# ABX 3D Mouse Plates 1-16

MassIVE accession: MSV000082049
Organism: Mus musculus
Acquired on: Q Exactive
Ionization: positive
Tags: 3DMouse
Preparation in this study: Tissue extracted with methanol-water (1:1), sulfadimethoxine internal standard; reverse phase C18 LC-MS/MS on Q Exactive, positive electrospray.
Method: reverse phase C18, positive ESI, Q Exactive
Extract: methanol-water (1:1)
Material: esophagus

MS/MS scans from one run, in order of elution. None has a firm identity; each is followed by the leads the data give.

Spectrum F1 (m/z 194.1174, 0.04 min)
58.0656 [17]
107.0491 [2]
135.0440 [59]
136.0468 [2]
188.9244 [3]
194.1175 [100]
[M]+ of C11H16NO2; best candidate, uncertain: (4-carboxyphenyl)methyl-trimethylazanium, C[N+](C)(C)Cc1ccc(C(=O)O)cc1.
Structure candidates for C11H16NO2 [M]+, most likely first: (4-carboxyphenyl)methyl-trimethylazanium, C[N+](C)(C)Cc1ccc(C(=O)O)cc1: 58%; (3-carboxyphenyl)methyl-trimethylazanium, C[N+](C)(C)Cc1cccc(C(=O)O)c1: 6%; none of these: 36%
Fragment ions: 58.0656 C3H8N+; 107.0491 C7H7O+ (loss of C4H9NO); 135.0440 C8H7O2+ (loss of C3H9N); 194.1175 C11H16NO2+ precursor

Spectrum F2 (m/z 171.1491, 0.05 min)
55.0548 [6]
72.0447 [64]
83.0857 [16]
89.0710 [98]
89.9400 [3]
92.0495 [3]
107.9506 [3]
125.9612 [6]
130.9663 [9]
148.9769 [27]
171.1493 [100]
Ion C9H19N2O+, likely [M+H]+ of C9H18N2O; structure open.
Structure candidates for C9H18N2O [M+H]+, most likely first: 3-Cyclohexyl-1,1-dimethylurea, CN(C)C(=O)NC1CCCCC1: 28%; none of these: 72%
Fragment ions: 55.0548 C4H7+; 72.0447 C3H6NO+ (loss of C6H13N); 83.0857 C6H11+ (loss of C3H8N2O); 89.0710 C3H9N2O+ (loss of C6H10); 171.1493 C9H19N2O+ precursor

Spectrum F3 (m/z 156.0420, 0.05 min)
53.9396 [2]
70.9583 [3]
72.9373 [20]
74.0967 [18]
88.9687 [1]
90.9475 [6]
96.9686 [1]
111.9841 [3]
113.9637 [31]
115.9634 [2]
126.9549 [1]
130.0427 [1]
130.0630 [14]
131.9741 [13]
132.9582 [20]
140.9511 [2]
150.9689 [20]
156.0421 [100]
Reads as inorganic or metal-containing ion. This scan alone may not settle the call.

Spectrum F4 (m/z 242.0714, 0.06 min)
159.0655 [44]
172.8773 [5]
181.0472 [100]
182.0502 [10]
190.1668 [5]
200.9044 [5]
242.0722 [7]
Likely triacetin, CC(=O)OCC(COC(C)=O)OC(C)=O (C9H14O6, [M+Na]+). Likely class: Glycerolipids. What was isolated is the M+1 isotope of that ion.

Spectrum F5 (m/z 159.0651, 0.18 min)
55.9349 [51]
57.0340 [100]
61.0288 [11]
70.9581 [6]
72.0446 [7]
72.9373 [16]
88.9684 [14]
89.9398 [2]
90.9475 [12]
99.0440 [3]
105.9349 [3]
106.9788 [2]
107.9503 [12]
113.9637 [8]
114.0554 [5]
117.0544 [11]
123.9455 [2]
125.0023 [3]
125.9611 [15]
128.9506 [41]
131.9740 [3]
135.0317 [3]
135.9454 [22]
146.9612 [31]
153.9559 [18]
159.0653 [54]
Best ion formula, uncertain: C7H11O4+.

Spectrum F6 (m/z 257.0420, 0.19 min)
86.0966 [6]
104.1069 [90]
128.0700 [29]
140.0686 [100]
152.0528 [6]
Best ion formula, uncertain: C7H14O8P+. Another ion of the same compound would help confirm this. Much of the strong signal is not assigned to this ion.

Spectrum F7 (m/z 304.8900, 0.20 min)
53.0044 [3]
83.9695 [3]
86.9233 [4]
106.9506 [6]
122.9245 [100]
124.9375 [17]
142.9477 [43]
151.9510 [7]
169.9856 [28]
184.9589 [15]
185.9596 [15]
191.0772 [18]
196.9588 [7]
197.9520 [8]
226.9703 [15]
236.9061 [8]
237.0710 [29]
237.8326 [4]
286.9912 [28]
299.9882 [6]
Reads as inorganic or metal-containing ion.

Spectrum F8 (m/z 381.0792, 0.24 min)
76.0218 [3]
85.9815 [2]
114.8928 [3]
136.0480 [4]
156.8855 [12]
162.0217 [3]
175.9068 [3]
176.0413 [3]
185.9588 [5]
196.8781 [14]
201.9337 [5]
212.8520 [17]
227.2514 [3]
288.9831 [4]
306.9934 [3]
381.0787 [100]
Reads as inorganic or metal-containing ion.

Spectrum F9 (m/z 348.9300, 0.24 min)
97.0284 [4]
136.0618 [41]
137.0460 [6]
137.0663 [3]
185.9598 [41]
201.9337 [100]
Reads as inorganic or metal-containing ion.

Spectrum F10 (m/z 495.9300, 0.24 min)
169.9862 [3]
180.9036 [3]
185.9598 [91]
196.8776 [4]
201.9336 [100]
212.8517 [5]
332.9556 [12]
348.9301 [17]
Reads as inorganic or metal-containing ion.

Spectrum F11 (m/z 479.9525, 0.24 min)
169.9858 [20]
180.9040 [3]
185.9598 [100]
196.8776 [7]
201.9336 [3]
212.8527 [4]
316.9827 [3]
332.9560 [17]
Reads as inorganic or metal-containing ion.

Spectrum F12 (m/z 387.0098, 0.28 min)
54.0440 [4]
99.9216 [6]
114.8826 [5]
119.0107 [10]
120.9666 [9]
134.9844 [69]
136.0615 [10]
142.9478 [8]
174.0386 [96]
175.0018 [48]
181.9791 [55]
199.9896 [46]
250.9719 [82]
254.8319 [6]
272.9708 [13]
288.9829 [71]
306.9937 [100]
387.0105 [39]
Best ion formula, uncertain: C10H13KN4O8P+. Likely class: Purine nucleotides.
Fragment ions: 174.0386 C4H6N4O4+•; 250.9719 C5H9KO7P+; 272.9708 C9H5KN3O3P+•; 387.0105 C10H13KN4O8P+ precursor

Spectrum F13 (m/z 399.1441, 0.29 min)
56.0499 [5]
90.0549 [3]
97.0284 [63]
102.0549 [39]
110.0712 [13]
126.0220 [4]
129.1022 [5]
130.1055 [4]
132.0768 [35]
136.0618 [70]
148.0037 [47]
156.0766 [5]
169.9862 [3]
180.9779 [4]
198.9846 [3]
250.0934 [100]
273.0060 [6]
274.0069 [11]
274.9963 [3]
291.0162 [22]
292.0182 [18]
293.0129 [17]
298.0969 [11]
Likely S-adenosyl-L-methionine, C[S+](CCC(N)C(=O)O)CC1OC(n2cnc3c(N)ncnc32)C(O)C1O (C15H23N6O5S, [M]+). Likely class: 5'-deoxyribonucleosides.
Structure candidates for C15H23N6O5S [M]+, most likely first: S-adenosyl-L-methionine, C[S+](CCC(N)C(=O)O)CC1OC(n2cnc3c(N)ncnc32)C(O)C1O: 80%; none of these: 20%
Fragment ions: 56.0499 C3H6N+; 97.0284 C5H5O2+; 102.0549 C4H8NO2+ (*CCC(N)C(=O)O); 110.0712 C5H8N3+; 129.1022 C6H13N2O+; 132.0768 C4H10N3O2+; 136.0618 C5H6N5+ protonated adenine; 156.0766 C6H10N3O2+; 250.0934 C10H12N5O3+ (*CC1OC(n2cnc3c(N)ncnc32)C(O)C1O); 298.0969 C11H16N5O3S+

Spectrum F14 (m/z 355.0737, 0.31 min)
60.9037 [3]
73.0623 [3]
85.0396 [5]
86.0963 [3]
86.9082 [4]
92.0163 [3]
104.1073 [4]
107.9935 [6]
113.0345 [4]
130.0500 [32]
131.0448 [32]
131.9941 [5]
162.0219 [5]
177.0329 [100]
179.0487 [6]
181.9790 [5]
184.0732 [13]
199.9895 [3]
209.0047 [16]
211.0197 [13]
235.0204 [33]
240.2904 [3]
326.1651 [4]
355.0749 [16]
Likely Cys-Gly disulfide, NC(CSSCC(N)C(=O)NCC(=O)O)C(=O)NCC(=O)O or a close isomer (C10H18N4O6S2, [M+H]+). Likely class: Carboxylic acids and derivatives.
Structure candidates for C10H18N4O6S2 [M+H]+, most likely first: Cys-Gly disulfide, NC(CSSCC(N)C(=O)NCC(=O)O)C(=O)NCC(=O)O: 73%; none of these: 27%
Fragment ions: 85.0396 C3H5N2O+; 104.1073 C5H14NO+; 130.0500 C5H8NO3+; 131.0448 C4H7N2O3+; 131.9941 C4H6NS2+; 162.0219 C5H8NO3S+; 177.0329 C5H9N2O3S+; 179.0487 C5H11N2O3S+; 209.0047 C5H9N2O3S2+; 211.0197 C5H11N2O3S2+; 235.0204 C7H11N2O3S2+; 355.0749 C10H19N4O6S2+ precursor

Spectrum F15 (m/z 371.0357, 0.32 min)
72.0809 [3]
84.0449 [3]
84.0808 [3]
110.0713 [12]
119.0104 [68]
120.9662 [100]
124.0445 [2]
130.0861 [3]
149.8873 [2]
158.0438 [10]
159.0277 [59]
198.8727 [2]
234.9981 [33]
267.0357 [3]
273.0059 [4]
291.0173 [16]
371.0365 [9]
Likely Inosine-5'-monophosphate, O=c1nc[nH]c2c1ncn2C1OC(COP(=O)(O)O)C(O)C1O (C10H13N4O8P, [M+Na]+). Likely class: Purine nucleotides.
Structure candidates for C10H13N4O8P [M+Na]+, most likely first: Inosine-5'-monophosphate, O=c1nc[nH]c2c1ncn2C1OC(COP(=O)(O)O)C(O)C1O: 72%; none of these: 28%
Fragment ions: 110.0713 C5H8N3+; 119.0104 C5H4NaO2+; 159.0277 C5H4N4NaO+; 371.0365 C10H13N4NaO8P+ precursor

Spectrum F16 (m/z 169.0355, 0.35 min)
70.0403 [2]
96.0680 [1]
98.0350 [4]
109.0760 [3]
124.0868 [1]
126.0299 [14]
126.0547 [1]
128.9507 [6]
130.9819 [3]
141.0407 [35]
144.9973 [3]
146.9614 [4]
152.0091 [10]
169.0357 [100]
Likely Uric acid, O=c1[nH]c(=O)c2[nH]c(O)nc2[nH]1 (C5H4N4O3, [M+H]+). Likely class: Imidazopyrimidines.
Structure candidates for C5H4N4O3 [M+H]+, most likely first: Uric acid, O=c1[nH]c(=O)c2[nH]c(O)nc2[nH]1: 86%; 2,4-dihydro-1H-pyrazolo[4,3-d]pyrimidine-3,5,7-trione, O=c1[nH]c(=O)c2[nH][nH]c(=O)c2[nH]1: 3%; none of these: 11%
Fragment ions: 98.0350 C3H4N3O+ (loss of C2HNO2); 126.0299 C4H4N3O2+ (loss of HNCO); 141.0407 C4H5N4O2+ (loss of CO); 169.0357 C5H5N4O3+ precursor

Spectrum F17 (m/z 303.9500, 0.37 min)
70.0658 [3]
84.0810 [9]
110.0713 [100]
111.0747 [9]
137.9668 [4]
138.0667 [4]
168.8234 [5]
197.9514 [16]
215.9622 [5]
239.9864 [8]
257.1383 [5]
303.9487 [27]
Reads as inorganic or metal-containing ion. This scan alone may not settle the call.

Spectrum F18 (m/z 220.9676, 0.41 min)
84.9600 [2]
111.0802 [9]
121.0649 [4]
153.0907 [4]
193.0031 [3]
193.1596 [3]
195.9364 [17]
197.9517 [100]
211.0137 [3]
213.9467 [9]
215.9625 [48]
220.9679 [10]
Reads as inorganic or metal-containing ion.

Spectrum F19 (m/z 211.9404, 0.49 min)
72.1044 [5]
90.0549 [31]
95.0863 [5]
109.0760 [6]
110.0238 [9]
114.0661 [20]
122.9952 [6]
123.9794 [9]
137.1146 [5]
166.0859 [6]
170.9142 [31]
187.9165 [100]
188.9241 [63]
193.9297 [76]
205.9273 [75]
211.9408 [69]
Reads as inorganic or metal-containing ion.
